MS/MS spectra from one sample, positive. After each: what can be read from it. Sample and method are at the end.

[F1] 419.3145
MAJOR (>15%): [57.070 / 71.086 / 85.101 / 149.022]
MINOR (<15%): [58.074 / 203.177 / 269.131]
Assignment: Ion C26H43O4+, likely [M+H]+ of C26H42O4; structure open. Likely class: Benzene and substituted derivatives. A better scan would help confirm this. tR 1172 s.
Peak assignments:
m/z 57.070 C4H9+
m/z 71.086 C5H11+
m/z 85.101 C6H13+

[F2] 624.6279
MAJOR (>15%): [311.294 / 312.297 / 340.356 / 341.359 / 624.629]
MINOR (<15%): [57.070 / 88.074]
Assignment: Likely 2-[2-hydroxyethyl(octadecyl)amino]ethyl octadecanoate, CCCCCCCCCCCCCCCCCCN(CCO)CCOC(=O)CCCCCCCCCCCCCCCCC or a close isomer (C40H81NO3, [M+H]+). Likely class: Fatty Acyls. tR 1173 s.
Peak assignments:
m/z 57.070 C4H9+
m/z 311.294 C20H39O2+
m/z 340.356 C22H46NO+
m/z 624.629 precursor
Structure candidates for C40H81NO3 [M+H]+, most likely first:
2-[2-hydroxyethyl(octadecyl)amino]ethyl octadecanoate, CCCCCCCCCCCCCCCCCCN(CCO)CCOC(=O)CCCCCCCCCCCCCCCCC, p=0.71
none of these, p=0.29

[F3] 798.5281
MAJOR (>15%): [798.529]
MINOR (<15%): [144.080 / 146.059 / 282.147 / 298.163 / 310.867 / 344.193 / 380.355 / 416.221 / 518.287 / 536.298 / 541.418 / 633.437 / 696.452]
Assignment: Ion formula probably C43H77NO10P+. A better scan would help confirm this. tR 1173 s.
Peak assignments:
m/z 282.147 C11H25NO5P+
m/z 298.163 C15H24NO5+
m/z 518.287 C25H45NO8P+
m/z 536.298 C25H47NO9P+
m/z 696.452 C42H65O6P+•
m/z 798.529 precursor

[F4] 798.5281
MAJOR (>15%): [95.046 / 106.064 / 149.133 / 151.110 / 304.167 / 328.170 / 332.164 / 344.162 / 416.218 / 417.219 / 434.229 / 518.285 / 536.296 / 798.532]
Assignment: Ion formula probably C43H77NO10P+. A better scan would help confirm this. tR 1173 s.
Peak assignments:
m/z 149.133 C11H17+
m/z 328.170 C23H22NO+
m/z 332.164 C22H22NO2+
m/z 416.218 C20H35NO6P+
m/z 518.285 C25H45NO8P+
m/z 536.296 C25H47NO9P+
m/z 798.532 precursor

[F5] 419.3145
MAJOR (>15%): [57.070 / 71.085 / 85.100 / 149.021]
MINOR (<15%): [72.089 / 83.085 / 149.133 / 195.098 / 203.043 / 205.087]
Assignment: Small ions: 149.133 C11H17+, 85.100 C6H13+, 83.085 C6H11+, 71.085 C5H11+, 57.070 C4H9+. No formula scored well. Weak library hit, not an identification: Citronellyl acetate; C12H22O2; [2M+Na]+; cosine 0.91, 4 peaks. tR 1173 s.

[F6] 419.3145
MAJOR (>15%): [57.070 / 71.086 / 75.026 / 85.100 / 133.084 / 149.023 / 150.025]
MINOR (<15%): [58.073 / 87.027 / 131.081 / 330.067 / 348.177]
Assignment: Formula candidates: C26H43O4+ (50% of fragment height). Assuming C26H43O4+: assigned ions: 149.023 C8H5O3+, 85.100 C6H13+, 71.086 C5H11+, 57.070 C4H9+. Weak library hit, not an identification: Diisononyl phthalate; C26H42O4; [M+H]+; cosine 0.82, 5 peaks. tR 1174 s.

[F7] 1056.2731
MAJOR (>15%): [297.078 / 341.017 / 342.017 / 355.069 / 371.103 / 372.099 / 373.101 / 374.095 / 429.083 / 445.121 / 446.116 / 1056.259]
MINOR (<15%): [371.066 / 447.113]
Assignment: Likely siloxane background ion. A better scan would help confirm this. tR 1174 s.

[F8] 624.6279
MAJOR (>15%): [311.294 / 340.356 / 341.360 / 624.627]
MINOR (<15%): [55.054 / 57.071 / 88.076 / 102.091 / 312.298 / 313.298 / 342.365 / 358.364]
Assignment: Likely 2-[2-hydroxyethyl(octadecyl)amino]ethyl octadecanoate, CCCCCCCCCCCCCCCCCCN(CCO)CCOC(=O)CCCCCCCCCCCCCCCCC or a close isomer (C40H81NO3, [M+H]+). Likely class: Fatty Acyls. tR 1175 s.
Peak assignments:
m/z 55.054 C4H7+
m/z 57.071 C4H9+
m/z 88.076 C4H10NO+
m/z 102.091 C5H12NO+
m/z 311.294 C20H39O2+
m/z 340.356 C22H46NO+
m/z 624.627 precursor
Structure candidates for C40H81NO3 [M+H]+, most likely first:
2-[2-hydroxyethyl(octadecyl)amino]ethyl octadecanoate, CCCCCCCCCCCCCCCCCCN(CCO)CCOC(=O)CCCCCCCCCCCCCCCCC, p=0.71
none of these, p=0.29

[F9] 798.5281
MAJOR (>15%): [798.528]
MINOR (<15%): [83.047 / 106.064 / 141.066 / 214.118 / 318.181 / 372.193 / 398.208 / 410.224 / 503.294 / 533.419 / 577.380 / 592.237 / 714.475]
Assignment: Ion formula probably C43H77NO10P+. A better scan would help confirm this. tR 1175 s.

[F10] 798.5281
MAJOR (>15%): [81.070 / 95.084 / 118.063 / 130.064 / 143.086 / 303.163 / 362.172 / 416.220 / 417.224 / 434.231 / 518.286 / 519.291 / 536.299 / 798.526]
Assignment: Ion formula probably C43H77NO10P+. A better scan would help confirm this. tR 1175 s.
Peak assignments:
m/z 81.070 C6H9+
m/z 143.086 C11H11+
m/z 303.163 C21H21NO+•
m/z 362.172 C16H29NO6P+
m/z 417.224 C17H38O9P+
m/z 518.286 C25H45NO8P+
m/z 536.299 C25H47NO9P+
m/z 798.526 precursor

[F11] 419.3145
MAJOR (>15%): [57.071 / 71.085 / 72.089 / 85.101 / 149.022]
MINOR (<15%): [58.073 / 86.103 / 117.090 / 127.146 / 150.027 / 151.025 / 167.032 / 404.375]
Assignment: Formula candidates: C26H43O4+ (54% of fragment height). If right, neutral C26H42O4, [M+H]+. Assuming C26H43O4+: fragment formulas: 149.022 C8H5O3+, 117.090 C6H13O2+, 85.101 C6H13+, 71.085 C5H11+, 57.071 C4H9+. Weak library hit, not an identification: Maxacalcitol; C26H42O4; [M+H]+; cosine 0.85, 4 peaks. tR 1175 s.

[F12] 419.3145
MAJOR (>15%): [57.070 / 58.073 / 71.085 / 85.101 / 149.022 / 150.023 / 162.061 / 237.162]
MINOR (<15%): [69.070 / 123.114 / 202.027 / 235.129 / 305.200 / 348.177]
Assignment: Ion C26H43O4+, likely [M+H]+ of C26H42O4; structure open. Likely class: Benzene and substituted derivatives. A better scan would help confirm this. tR 1175 s.
Peak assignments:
m/z 57.070 C4H9+
m/z 69.070 C5H9+
m/z 71.085 C5H11+
m/z 85.101 C6H13+
m/z 149.022 C8H5O3+

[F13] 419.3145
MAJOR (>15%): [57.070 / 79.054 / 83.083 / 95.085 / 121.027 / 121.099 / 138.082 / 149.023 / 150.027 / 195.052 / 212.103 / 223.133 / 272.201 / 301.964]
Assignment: Tentatively Diisononyl phthalate, CC(C)CCCCCCOC(=O)c1ccccc1C(=O)OCCCCCCC(C)C or a related isomer (C26H42O4, [M+H]+). tR 1175 s.

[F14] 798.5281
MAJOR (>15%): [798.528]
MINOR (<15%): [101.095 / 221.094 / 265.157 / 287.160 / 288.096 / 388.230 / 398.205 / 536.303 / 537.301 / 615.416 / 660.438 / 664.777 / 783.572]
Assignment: Ion formula probably C43H77NO10P+. A better scan would help confirm this. tR 1177 s.
Peak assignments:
m/z 221.094 C9H18O4P+
m/z 287.160 C11H28O6P+
m/z 615.416 C36H57NO7+•
m/z 798.528 precursor

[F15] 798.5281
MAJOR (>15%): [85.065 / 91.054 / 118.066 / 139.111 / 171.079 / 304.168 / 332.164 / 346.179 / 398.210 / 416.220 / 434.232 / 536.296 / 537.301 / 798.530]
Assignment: Ion formula probably C43H77NO10P+. A better scan would help confirm this. tR 1177 s.
Peak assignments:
m/z 85.065 C5H9O+
m/z 91.054 C7H7+
m/z 139.111 C9H15O+
m/z 171.079 C5H16O4P+
m/z 332.164 C22H22NO2+
m/z 536.296 C25H47NO9P+
m/z 798.530 precursor

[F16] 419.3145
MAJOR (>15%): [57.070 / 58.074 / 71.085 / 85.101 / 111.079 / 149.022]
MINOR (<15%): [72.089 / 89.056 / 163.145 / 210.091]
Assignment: Ion formula C26H43O4+; adduct and structure open. Likely class: Benzene and substituted derivatives. A better scan would help confirm this. tR 1177 s.
Peak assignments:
m/z 57.070 C4H9+
m/z 71.085 C5H11+
m/z 85.101 C6H13+
Structure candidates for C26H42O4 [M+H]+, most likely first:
Diisononyl phthalate, CC(C)CCCCCCOC(=O)c1ccccc1C(=O)OCCCCCCC(C)C, p=0.14
Octyl decyl phthalate, CCCCCCCCCCOC(=O)c1ccccc1C(=O)OCCCCCCCC, p=0.04
Maxacalcitol, C=C1C(=CC=C2CCCC3(C)C2CCC3C(C)OCCC(C)(C)O)CC(O)CC1O, p=0.03
Dinonyl phthalate, CCCCCCCCCOC(=O)c1ccccc1C(=O)OCCCCCCCCC, p=0.03
none of these, p=0.76

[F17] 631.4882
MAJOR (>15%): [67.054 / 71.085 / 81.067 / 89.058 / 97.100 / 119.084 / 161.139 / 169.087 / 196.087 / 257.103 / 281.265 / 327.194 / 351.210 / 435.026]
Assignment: Small ions: 161.139 C6H17N4O+, 71.085 C5H11+, 67.054 C5H7+. No formula scored well. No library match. tR 1179 s.

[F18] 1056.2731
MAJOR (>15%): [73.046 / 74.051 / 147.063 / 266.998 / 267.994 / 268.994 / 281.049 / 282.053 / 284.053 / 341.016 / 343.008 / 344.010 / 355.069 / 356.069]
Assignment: No formula scored well. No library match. tR 1181 s.

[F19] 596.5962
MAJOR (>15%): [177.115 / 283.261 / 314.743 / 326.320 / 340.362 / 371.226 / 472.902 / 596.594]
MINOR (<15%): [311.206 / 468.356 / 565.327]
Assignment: Ion formula C38H78NO3+; adduct and structure open. A better scan would help confirm this. tR 1181 s.

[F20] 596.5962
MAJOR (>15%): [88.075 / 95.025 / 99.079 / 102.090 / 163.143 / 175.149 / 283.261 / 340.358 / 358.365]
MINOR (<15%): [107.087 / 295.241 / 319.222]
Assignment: Ion formula C38H78NO3+; adduct and structure open. tR 1181 s.

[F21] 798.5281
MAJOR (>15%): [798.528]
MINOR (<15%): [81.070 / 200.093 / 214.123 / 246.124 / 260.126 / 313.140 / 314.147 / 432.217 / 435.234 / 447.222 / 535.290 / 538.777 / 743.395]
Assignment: Ion formula probably C43H77NO10P+. A better scan would help confirm this. tR 1182 s.
Peak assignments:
m/z 81.070 C6H9+
m/z 200.093 C9H14NO4+
m/z 214.123 C14H16NO+
m/z 246.124 C11H21NO3P+
m/z 260.126 C8H23NO6P+
m/z 313.140 C12H26O7P+
m/z 798.528 precursor

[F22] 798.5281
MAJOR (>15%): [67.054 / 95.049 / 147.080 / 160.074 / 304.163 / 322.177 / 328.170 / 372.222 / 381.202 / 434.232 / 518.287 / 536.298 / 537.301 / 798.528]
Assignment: Ion formula probably C43H77NO10P+. A better scan would help confirm this. tR 1182 s.
Peak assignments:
m/z 67.054 C5H7+
m/z 95.049 C6H7O+
m/z 147.080 C10H11O+
m/z 322.177 C14H29NO5P+
m/z 328.170 C23H22NO+
m/z 381.202 C17H34O7P+
m/z 434.232 C27H32NO4+
m/z 518.287 C25H45NO8P+
m/z 536.298 C25H47NO9P+
m/z 798.528 precursor

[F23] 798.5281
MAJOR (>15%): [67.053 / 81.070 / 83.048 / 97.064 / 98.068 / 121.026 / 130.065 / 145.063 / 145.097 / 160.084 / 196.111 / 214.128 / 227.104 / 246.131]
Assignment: Ion formula probably C43H77NO10P+. A better scan would help confirm this. tR 1182 s.
Peak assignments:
m/z 67.053 C5H7+
m/z 81.070 C6H9+
m/z 97.064 C6H9O+
m/z 196.111 C7H19NO3P+
m/z 227.104 C8H20O5P+

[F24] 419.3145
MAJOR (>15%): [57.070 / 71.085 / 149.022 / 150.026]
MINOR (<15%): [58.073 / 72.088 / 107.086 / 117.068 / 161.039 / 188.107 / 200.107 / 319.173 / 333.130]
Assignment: Tentatively Diisononyl phthalate, CC(C)CCCCCCOC(=O)c1ccccc1C(=O)OCCCCCCC(C)C or a related isomer (C26H42O4, [M+H]+). Likely class: Benzene and substituted derivatives. A better scan would help confirm this. tR 1182 s.
Peak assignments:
m/z 57.070 C4H9+
m/z 71.085 C5H11+
m/z 107.086 C8H11+
m/z 149.022 C8H5O3+
Structure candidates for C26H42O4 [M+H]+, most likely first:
Diisononyl phthalate, CC(C)CCCCCCOC(=O)c1ccccc1C(=O)OCCCCCCC(C)C, p=0.34
Bis(3,5,5-trimethylhexyl) phthalate, CC(CCOC(=O)c1ccccc1C(=O)OCCC(C)CC(C)(C)C)CC(C)(C)C, p=0.08
CC(C)CCCCCCCOC(=O)c1ccccc1C(=O)OCCCCCC(C)C, p=0.06
Dinonyl phthalate, CCCCCCCCCOC(=O)c1ccccc1C(=O)OCCCCCCCCC, p=0.03
bis(2,6-dimethylheptyl) benzene-1,2-dicarboxylate, CC(C)CCCC(C)COC(=O)c1ccccc1C(=O)OCC(C)CCCC(C)C, p=0.03
none of these, p=0.46

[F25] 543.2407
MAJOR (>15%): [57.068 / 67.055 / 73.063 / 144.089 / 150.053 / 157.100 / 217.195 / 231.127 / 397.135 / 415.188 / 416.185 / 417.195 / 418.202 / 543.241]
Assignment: Small ions: 67.055 C5H7+. No formula scored well. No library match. tR 1183 s.

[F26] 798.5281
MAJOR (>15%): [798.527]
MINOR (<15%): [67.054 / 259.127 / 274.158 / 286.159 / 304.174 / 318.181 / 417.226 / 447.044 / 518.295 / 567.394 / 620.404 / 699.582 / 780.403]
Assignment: Ion formula probably C43H77NO10P+. A better scan would help confirm this. tR 1183 s.
Peak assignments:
m/z 67.054 C5H7+
m/z 274.158 C20H20N+
m/z 286.159 C21H20N+
m/z 304.174 C14H26NO6+
m/z 318.181 C15H29NO4P+
m/z 798.527 precursor

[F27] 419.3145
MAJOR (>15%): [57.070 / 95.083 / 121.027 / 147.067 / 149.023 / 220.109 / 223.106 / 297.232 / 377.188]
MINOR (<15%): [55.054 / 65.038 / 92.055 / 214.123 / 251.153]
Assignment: Ion C26H43O4+, likely [M+H]+ of C26H42O4; structure open. Likely class: Benzene and substituted derivatives. tR 1184 s.
Peak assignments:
m/z 55.054 C4H7+
m/z 57.070 C4H9+
m/z 65.038 C5H5+
m/z 149.023 C8H5O3+
m/z 220.109 C13H16O3+•
Structure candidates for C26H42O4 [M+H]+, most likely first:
Diisononyl phthalate, CC(C)CCCCCCOC(=O)c1ccccc1C(=O)OCCCCCCC(C)C, p=0.09
Octyl decyl phthalate, CCCCCCCCCCOC(=O)c1ccccc1C(=O)OCCCCCCCC, p=0.06
Bis(3,5,5-trimethylhexyl) phthalate, CC(CCOC(=O)c1ccccc1C(=O)OCCC(C)CC(C)(C)C)CC(C)(C)C, p=0.03
Dinonyl phthalate, CCCCCCCCCOC(=O)c1ccccc1C(=O)OCCCCCCCCC, p=0.03
none of these, p=0.79

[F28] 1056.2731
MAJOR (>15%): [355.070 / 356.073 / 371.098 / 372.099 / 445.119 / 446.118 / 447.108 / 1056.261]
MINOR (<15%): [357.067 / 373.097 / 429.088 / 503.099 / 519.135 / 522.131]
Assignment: Likely siloxane background ion. A better scan would help confirm this. tR 1184 s.

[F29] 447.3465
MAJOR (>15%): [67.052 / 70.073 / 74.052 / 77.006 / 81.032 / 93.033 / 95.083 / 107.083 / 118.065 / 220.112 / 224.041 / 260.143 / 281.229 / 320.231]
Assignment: Ion formula probably C28H47O4+. Some main peaks are unassigned, so the spectrum may be mixed. tR 1185 s.

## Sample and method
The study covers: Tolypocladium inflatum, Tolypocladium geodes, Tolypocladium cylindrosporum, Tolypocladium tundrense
Acquired on: 6545 Q-TOF LC/MS
Preparation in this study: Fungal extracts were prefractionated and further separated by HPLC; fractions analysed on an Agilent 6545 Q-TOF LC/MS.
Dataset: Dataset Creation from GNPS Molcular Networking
Tags: fungi, peptaibols, peptaibiotics, tolypocladamide
MassIVE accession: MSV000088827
